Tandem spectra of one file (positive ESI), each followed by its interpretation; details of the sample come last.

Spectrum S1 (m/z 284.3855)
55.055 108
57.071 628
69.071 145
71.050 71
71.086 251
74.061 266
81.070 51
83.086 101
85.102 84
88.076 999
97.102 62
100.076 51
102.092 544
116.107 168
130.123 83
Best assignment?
Low-mass fragments fit 83.086 C6H11+, 81.070 C6H9+, 74.061 C3H8NO+, 71.086 C5H11+, 71.050 C4H7O+, 69.071 C5H9+, 57.071 C4H9+, 55.055 C4H7+. The spectrum may be mixed. RT = 630 s Energy setting: 40.

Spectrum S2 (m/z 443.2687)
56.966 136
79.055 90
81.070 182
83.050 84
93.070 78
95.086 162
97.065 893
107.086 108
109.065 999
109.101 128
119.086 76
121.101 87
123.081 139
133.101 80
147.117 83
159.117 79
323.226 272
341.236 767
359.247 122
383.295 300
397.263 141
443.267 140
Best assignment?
Low-mass fragments fit 159.117 C12H15+, 147.117 C11H15+, 133.101 C10H13+, 123.081 C8H11O+, 121.101 C9H13+, 119.086 C9H11+, 109.101 C8H13+, 109.065 C7H9O+, 107.086 C8H11+, 97.065 C6H9O+, 95.086 C7H11+, 93.070 C7H9+, 83.050 C5H7O+, 81.070 C6H9+, 79.055 C6H7+. Candidate ion formulas, none certain: C29H35N2O2+, score 0.37; C20H45O6P2+, score 0.13; C21H39N4O4S+, score 0.08. The spectrum may be mixed. RT = 630 s Energy setting: 40.

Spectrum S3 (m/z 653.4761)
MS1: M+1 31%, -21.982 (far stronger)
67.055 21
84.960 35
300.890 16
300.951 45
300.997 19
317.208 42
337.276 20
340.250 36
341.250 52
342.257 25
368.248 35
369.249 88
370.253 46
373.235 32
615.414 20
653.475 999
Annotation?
Best ion formula, uncertain: C39H66NaO6+. This scan alone may not settle the call. RT = 631 s Energy setting: 40.

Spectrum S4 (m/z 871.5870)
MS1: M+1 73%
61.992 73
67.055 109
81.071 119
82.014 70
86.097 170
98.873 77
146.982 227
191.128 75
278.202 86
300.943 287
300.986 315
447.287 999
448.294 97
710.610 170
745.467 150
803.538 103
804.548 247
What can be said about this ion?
Low-mass fragments fit 86.097 C5H12N+, 81.071 C6H9+, 67.055 C5H7+. Commonly read as 86.097 (leucine or isoleucine immonium), though other structures fit. RT = 631 s Energy setting: 40.

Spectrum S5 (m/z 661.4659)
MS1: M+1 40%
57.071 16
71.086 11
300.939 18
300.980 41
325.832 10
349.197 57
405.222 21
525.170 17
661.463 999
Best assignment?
Low-mass fragments fit 71.086 C5H11+, 57.071 C4H9+. RT = 631 s Energy setting: 40.

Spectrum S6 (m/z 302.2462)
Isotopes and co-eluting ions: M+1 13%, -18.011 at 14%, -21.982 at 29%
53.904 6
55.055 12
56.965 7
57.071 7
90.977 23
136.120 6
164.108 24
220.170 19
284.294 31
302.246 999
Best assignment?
The ion is C18H33NNaO+. Another ion of the same compound would help confirm this. RT = 632 s Energy setting: 40.

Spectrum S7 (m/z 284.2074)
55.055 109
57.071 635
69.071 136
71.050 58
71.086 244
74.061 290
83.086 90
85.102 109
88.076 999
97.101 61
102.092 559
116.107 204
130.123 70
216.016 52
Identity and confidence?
Low-mass fragments fit 83.086 C6H11+, 74.061 C3H8NO+, 71.086 C5H11+, 71.050 C4H7O+, 69.071 C5H9+, 57.071 C4H9+, 55.055 C4H7+. The spectrum may be mixed. RT = 632 s Energy setting: 40.

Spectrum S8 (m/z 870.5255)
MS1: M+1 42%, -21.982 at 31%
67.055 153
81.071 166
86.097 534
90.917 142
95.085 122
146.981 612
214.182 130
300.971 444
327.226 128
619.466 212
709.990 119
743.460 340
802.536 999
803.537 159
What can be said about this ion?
Low-mass fragments fit 95.085 C7H11+, 86.097 C5H12N+, 81.071 C6H9+, 67.055 C5H7+. Commonly read as 86.097 (leucine or isoleucine immonium), though other structures fit. RT = 633 s Energy setting: 40.

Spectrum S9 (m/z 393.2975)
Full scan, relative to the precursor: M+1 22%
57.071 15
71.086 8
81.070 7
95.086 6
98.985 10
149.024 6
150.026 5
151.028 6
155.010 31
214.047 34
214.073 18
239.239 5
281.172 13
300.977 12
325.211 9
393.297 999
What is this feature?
C22H42NaO4+; most likely C22H42O4 as [M+Na]+. No structure assigned. RT = 633 s Energy setting: 40.

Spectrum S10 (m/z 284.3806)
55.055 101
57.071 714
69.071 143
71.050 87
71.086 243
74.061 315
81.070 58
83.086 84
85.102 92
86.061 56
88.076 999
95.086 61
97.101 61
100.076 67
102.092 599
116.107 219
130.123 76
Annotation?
Low-mass fragments fit 83.086 C6H11+, 81.070 C6H9+, 74.061 C3H8NO+, 71.086 C5H11+, 71.050 C4H7O+, 69.071 C5H9+, 57.071 C4H9+, 55.055 C4H7+. The spectrum may be mixed. RT = 634 s Energy setting: 40.

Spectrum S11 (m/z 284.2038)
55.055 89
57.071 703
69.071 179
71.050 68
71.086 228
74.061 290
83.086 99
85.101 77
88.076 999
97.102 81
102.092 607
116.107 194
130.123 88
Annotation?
Candidate ion formulas, none certain: C16H30NOS+, score 0.87. The first would be C16H29NOS as [M+H]+. If C16H30NOS+: assigned ions: 130.123 C7H16NO+, 116.107 C6H14NO+, 102.092 C5H12NO+, 97.102 C7H13+, 88.076 C4H10NO+, 85.101 C6H13+, 83.086 C6H11+, 74.061 C3H8NO+, 71.086 C5H11+, 71.050 C4H7O+, 69.071 C5H9+, 57.071 C4H9+, 55.055 C4H7+. The spectrum may be mixed. RT = 634 s Energy setting: 40.

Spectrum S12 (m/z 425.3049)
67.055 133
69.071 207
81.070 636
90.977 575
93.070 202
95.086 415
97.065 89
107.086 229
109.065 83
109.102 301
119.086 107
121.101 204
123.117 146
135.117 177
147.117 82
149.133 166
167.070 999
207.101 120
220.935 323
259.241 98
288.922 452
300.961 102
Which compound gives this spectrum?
C28H41O3+; most likely C28H40O3 as [M+H]+. No structure assigned. Likely class: Prenol lipids. The spectrum may be mixed. RT = 634 s Energy setting: 40.
Ranked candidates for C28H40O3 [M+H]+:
  COC1=CC(=O)C(C)=C(CC=C(C)CCC=C(C)CCC=C(C)CCC=C(C)C)C1=O (45%)
  COC1=CC(=O)C(CC=C(C)CCC=C(C)CCC=C(C)CCC=C(C)C)=C(C)C1=O (in silico) (3%)
  not listed (52%)
Peaks:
  207.101 C12H15O3+
  167.070 C9H11O3+
  149.133 C11H17+
  147.117 C11H15+
  135.117 C10H15+
  123.117 C9H15+
  121.101 C9H13+
  119.086 C9H11+
  109.102 C8H13+
  109.065 C7H9O+
  107.086 C8H11+
  97.065 C6H9O+
  95.086 C7H11+
  93.070 C7H9+
  81.070 C6H9+
  69.071 C5H9+
  67.055 C5H7+

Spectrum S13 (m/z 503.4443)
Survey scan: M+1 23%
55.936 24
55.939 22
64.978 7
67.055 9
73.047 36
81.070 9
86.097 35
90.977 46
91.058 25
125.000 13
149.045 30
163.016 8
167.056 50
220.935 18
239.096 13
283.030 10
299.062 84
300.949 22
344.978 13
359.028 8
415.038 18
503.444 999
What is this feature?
Likely siloxane background ion. RT = 634 s Energy setting: 40.

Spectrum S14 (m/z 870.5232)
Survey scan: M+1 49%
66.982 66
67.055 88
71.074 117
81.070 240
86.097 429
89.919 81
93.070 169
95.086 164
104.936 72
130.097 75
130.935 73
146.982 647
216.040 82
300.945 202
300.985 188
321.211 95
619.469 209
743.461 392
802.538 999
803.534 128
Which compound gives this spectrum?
Low-mass fragments fit 130.097 C5H12N3O+, 95.086 C7H11+, 93.070 C7H9+, 86.097 C5H12N+, 81.070 C6H9+, 67.055 C5H7+. Commonly read as 86.097 (leucine or isoleucine immonium), though other structures fit. RT = 634 s Energy setting: 40.

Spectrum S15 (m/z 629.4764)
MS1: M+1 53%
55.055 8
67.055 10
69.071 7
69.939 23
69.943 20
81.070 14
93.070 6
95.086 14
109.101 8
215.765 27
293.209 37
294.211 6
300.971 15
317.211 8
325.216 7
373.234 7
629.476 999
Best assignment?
Best ion formula, uncertain: C37H66NaO6+. RT = 635 s Energy setting: 40.
Peaks:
  629.476 C37H66NaO6+ precursor
  317.211 C20H29O3+
  293.209 C16H30NaO3+
  109.101 C8H13+
  95.086 C7H11+
  93.070 C7H9+
  81.070 C6H9+
  69.071 C5H9+
  67.055 C5H7+
  55.055 C4H7+

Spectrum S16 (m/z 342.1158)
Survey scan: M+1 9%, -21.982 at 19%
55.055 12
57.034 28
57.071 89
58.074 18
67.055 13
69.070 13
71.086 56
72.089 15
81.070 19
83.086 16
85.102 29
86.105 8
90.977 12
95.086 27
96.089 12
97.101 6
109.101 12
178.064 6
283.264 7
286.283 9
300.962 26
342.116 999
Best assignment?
Candidate ion formulas, none certain: C13H21NNaO8+, score 0.52; C19H20NO3S+, score 0.16. The first would be C13H21NO8 as [M+Na]+. If C13H21NNaO8+: fragment formulas: 109.101 C8H13+, 97.101 C7H13+, 95.086 C7H11+, 85.102 C6H13+, 83.086 C6H11+, 81.070 C6H9+, 71.086 C5H11+, 69.070 C5H9+, 67.055 C5H7+, 57.071 C4H9+, 57.034 C3H5O+, 55.055 C4H7+. RT = 635 s Energy setting: 40.

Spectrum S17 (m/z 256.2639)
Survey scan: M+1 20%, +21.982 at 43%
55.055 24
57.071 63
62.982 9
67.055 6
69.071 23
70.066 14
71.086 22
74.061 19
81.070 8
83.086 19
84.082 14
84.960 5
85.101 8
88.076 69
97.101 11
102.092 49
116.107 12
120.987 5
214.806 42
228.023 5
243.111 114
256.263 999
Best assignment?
The ion is C16H34NO+. Likely class: Fatty Acyls. RT = 635 s Energy setting: 40.
Peaks:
  256.263 C16H34NO+ precursor
  116.107 C6H14NO+
  102.092 C5H12NO+
  97.101 C7H13+
  88.076 C4H10NO+
  85.101 C6H13+
  84.082 C5H10N+
  83.086 C6H11+
  81.070 C6H9+
  74.061 C3H8NO+
  71.086 C5H11+
  70.066 C4H8N+
  69.071 C5H9+
  67.055 C5H7+
  57.071 C4H9+
  55.055 C4H7+

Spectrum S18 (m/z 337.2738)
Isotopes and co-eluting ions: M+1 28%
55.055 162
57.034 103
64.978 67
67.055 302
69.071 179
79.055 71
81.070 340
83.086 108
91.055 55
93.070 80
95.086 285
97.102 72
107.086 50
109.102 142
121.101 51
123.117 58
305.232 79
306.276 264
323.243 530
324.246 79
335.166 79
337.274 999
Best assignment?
The ion is C21H37O3+. RT = 635 s Energy setting: 40.
Peaks:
  337.274 C21H37O3+ precursor
  123.117 C9H15+
  121.101 C9H13+
  109.102 C8H13+
  107.086 C8H11+
  97.102 C7H13+
  95.086 C7H11+
  93.070 C7H9+
  91.055 C7H7+
  83.086 C6H11+
  81.070 C6H9+
  79.055 C6H7+
  69.071 C5H9+
  67.055 C5H7+
  57.034 C3H5O+
  55.055 C4H7+

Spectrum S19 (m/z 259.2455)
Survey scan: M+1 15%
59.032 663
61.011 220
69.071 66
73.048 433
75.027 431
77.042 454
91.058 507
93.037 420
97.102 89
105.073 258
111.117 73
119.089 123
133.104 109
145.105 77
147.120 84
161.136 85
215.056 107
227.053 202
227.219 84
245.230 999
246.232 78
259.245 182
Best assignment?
No confident match or formula. RT = 636 s Energy setting: 40.

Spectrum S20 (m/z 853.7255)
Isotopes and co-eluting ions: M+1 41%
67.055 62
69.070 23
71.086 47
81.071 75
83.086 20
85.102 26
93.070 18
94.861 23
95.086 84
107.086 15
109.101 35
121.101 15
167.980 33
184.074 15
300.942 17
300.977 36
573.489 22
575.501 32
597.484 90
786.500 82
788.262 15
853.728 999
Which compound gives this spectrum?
Best ion formula, uncertain: C53H98NaO6+. Likely class: Glycerolipids. RT = 636 s Energy setting: 40.
Peaks:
  853.728 C53H98NaO6+ precursor
  575.501 C35H68NaO4+
  184.074 C9H12O4+•
  121.101 C9H13+
  109.101 C8H13+
  107.086 C8H11+
  95.086 C7H11+
  93.070 C7H9+
  85.102 C6H13+
  83.086 C6H11+
  81.071 C6H9+
  71.086 C5H11+
  69.070 C5H9+
  67.055 C5H7+

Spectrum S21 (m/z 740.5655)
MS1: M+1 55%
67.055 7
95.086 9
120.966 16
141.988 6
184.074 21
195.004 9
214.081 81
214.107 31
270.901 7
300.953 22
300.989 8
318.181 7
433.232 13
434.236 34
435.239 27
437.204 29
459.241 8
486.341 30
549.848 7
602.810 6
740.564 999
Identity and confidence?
Low-mass fragments fit 95.086 C7H11+, 67.055 C5H7+. RT = 636 s Energy setting: 40.

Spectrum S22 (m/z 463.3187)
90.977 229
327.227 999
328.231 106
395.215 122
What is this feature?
The ion is C29H44NaO3+. Another ion of the same compound would help confirm this. The spectrum may be mixed. RT = 636 s Energy setting: 40.

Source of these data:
Organism or sample type: Triticum aestivum
Instrument: Thermo Q Exactive HF-X Orbitrap
Sample: material: grain; strain: Zhengmai 7698; extract: 80% methanol; method: positive polarity, C18; cultivar: ZM7698; chromatography: Reversed phase; Thermo Hypersil GOLD C18 (100 x 2.1mm, 1.9um)
Dataset: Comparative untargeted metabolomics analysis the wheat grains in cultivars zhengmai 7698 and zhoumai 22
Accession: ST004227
